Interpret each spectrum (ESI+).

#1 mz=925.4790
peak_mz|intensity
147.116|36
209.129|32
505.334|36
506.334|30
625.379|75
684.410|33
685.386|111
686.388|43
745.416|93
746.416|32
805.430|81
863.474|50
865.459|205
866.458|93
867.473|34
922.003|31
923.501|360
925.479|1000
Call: Mass differences fit C2H4O2 to 865.459, C6H12O6 to 745.416. Best ion formula, uncertain: C45H74NaO18+. A better scan would help confirm this. Estimated probability 0.73. Retention 6.9 min.

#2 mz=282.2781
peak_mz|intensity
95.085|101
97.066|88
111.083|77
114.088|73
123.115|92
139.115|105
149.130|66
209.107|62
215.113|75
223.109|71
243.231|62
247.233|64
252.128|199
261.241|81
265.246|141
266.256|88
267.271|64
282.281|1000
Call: By mass alone: 95.085 C7H11+. Formula: undetermined. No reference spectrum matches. Retention 7.2 min.

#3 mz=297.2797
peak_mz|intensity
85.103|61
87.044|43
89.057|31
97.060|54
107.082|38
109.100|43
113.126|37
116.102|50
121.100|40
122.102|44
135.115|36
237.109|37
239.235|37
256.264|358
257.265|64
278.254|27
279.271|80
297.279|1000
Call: Composition C19H37O2+; not identified further. A better scan would help confirm this. Retention 7.0 min.

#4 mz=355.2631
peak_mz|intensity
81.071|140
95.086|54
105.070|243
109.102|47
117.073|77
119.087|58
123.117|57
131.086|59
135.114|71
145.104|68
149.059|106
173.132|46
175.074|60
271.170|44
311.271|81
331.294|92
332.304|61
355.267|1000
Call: Mass differences fit CO2 to 311.271. By mass alone: 173.132 C13H17+, 131.086 C10H11+, 123.117 C9H15+, 105.070 C8H9+, 95.086 C7H11+, 81.071 C6H9+. Tentative formulas, best first: C24H35O2+ (score 0.55, explains 49%). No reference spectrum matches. Retention 7.0 min.

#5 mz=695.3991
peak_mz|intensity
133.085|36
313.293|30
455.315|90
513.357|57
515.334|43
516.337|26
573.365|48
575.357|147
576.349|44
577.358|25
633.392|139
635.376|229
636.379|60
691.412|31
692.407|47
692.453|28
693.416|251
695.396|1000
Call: Mass differences fit C2H4O2 to 635.376, C6H12O6 to 515.334. Best ion formula, uncertain: C35H60NaO12+. A better scan would help confirm this. Estimated probability 0.77. Retention 7.0 min.

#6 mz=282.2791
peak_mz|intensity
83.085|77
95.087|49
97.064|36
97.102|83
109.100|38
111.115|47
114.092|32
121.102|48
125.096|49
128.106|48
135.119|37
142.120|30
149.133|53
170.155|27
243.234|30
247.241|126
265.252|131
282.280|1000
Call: Mass differences fit NH3 to 265.252, H2O + NH3 to 247.241. Tentatively the lipid FA 18:1 amide (C18H35NO, [M+H]+). Estimated probability 0.57. Retention 7.2 min.

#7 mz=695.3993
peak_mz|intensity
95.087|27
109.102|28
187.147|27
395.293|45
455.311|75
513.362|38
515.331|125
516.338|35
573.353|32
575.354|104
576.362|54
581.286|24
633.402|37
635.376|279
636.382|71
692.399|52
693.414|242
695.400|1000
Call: Mass differences fit C2H4O2 to 635.376. Best ion formula, uncertain: C35H60NaO12+. A better scan would help confirm this. Estimated probability 0.78. Retention 7.0 min.

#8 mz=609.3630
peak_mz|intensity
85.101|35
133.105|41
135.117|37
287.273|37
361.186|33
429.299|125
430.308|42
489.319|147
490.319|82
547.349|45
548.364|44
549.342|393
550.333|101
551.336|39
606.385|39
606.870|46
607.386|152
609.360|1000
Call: Mass differences fit C2H4O2 to 549.342, C6H12O6 to 429.299. By mass alone: 135.117 C10H15+, 85.101 C6H13+. Formula: undetermined. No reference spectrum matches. Retention 7.0 min.

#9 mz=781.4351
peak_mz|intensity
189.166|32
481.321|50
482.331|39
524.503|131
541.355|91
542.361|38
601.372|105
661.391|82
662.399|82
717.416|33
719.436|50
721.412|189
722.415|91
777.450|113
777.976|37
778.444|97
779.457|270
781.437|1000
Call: Mass differences fit C2H4O2 to 721.412, CH2O2 + H2O to 717.416, C6H12O6 to 601.372. Best ion formula, uncertain: C39H66NaO14+. A better scan would help confirm this. Retention 6.9 min.

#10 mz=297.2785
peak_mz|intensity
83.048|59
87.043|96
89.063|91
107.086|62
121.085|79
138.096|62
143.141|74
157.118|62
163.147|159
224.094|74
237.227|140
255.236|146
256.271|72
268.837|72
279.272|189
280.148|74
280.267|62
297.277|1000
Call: Best ion formula, uncertain: C19H37O2+. Retention 7.1 min.

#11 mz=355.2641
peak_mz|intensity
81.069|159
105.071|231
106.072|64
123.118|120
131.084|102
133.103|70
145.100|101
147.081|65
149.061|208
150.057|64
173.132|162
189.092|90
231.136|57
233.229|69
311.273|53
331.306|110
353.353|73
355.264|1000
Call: Mass differences fit CO2 to 311.273. Composition C24H35O2+; not identified further. A better scan would help confirm this. Retention 7.0 min.

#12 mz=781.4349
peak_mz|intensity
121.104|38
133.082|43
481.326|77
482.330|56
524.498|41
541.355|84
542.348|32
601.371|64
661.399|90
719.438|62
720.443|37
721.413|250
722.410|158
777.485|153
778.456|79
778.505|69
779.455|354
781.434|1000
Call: Mass differences fit C2H4O2 to 721.413, C6H12O6 to 601.371. Best ion formula, uncertain: C39H66NaO14+. A better scan would help confirm this. Retention 7.0 min.

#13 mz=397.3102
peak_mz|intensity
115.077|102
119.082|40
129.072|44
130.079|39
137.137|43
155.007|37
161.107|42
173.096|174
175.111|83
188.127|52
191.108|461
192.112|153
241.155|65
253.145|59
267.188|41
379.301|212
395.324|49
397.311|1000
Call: Mass differences fit H2O to 379.301. Composition C27H41O2+; not identified further. A better scan would help confirm this. Retention 7.2 min.

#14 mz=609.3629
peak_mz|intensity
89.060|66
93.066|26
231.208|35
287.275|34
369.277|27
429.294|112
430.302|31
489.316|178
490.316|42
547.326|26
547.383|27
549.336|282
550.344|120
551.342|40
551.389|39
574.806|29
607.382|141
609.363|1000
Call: By mass alone: 89.060 C4H9O2+. Formula: undetermined. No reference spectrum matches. Retention 7.0 min.

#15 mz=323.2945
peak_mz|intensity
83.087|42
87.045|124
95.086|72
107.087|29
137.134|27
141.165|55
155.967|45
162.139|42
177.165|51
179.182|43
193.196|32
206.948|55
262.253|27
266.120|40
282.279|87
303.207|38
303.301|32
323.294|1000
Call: Composition C21H39O2+; not identified further. A better scan would help confirm this. Retention 7.2 min.

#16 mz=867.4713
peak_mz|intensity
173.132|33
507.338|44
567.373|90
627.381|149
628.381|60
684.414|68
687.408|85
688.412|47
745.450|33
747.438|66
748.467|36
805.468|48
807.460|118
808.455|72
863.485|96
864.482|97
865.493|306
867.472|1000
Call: Mass differences fit C6H12O6 to 687.408. By mass alone: 173.132 C13H17+. Formula: undetermined. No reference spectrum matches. Retention 7.0 min.

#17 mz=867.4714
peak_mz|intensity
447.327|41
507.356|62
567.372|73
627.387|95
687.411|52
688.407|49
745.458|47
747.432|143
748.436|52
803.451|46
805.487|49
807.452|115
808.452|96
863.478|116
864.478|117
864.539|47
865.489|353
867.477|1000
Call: Mass differences fit C2H4O2 to 807.452, CH2O2 + H2O to 803.451. Formula: undetermined. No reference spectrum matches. Retention 7.0 min.

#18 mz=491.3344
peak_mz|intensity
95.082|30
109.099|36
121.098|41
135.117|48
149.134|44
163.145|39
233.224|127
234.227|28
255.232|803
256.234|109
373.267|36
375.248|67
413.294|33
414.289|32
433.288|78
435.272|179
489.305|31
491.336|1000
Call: Mass differences fit C4H8 to 435.272. Best ion formula, uncertain: C27H48NaO6+. Estimated probability 0.58. Retention 6.9 min.

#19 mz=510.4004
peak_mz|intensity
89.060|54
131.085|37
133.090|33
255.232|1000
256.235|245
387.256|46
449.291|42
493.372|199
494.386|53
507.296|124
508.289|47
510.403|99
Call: Mass differences fit NH3 to 493.372. Best ion formula, uncertain: C26H56NO8+. The call may need more than this one scan. Estimated probability 0.68. Retention 6.9 min.

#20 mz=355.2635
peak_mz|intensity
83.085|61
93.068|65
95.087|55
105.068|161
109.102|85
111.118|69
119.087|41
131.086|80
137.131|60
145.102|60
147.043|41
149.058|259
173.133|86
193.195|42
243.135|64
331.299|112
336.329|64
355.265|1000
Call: By mass alone: 131.086 C10H11+, 111.118 C8H15+, 109.102 C8H13+, 83.085 C6H11+. Formula: undetermined. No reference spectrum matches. Retention 7.0 min.

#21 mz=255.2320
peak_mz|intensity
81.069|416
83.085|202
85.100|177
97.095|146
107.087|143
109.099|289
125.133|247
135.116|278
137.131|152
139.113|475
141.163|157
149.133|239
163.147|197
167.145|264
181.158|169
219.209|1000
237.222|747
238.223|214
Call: Composition C16H31O2+; not identified further. Retention 7.1 min.

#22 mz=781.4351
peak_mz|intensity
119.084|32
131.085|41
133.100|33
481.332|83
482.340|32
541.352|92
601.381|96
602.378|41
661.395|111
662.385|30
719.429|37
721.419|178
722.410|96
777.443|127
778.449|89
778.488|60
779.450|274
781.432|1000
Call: Best ion formula, uncertain: C39H66NaO14+. A better scan would help confirm this. Retention 7.0 min.

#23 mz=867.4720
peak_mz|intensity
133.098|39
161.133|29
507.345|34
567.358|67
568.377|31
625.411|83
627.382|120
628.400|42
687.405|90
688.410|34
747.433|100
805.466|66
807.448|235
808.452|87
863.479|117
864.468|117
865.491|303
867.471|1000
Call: Mass differences fit C2H4O2 to 807.448, C6H12O6 to 687.405. By mass alone: 161.133 C12H17+. Formula: undetermined. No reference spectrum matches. Retention 7.0 min.

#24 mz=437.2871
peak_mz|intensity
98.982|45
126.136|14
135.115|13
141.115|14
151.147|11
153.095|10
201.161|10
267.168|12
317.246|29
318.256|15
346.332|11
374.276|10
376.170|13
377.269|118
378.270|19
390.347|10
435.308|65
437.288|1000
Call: Best ion formula, uncertain: C23H42NaO6+. Estimated probability 0.58. Retention 7.3 min.

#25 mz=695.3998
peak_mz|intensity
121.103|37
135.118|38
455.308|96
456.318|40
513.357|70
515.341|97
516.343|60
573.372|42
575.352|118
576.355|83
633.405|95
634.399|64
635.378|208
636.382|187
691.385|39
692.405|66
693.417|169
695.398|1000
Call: Mass differences fit C2H4O2 to 635.378. Best ion formula, uncertain: C35H60NaO12+. A better scan would help confirm this. Estimated probability 0.76. Retention 7.0 min.

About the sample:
Sample origin: Homo sapiens
Instrument: maXis
Study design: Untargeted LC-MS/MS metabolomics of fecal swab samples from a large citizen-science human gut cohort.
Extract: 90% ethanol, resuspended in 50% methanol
Material: feces
Clinical group: unhealthy (not otherwise specified)
Dataset: AmericanGut3K dataset
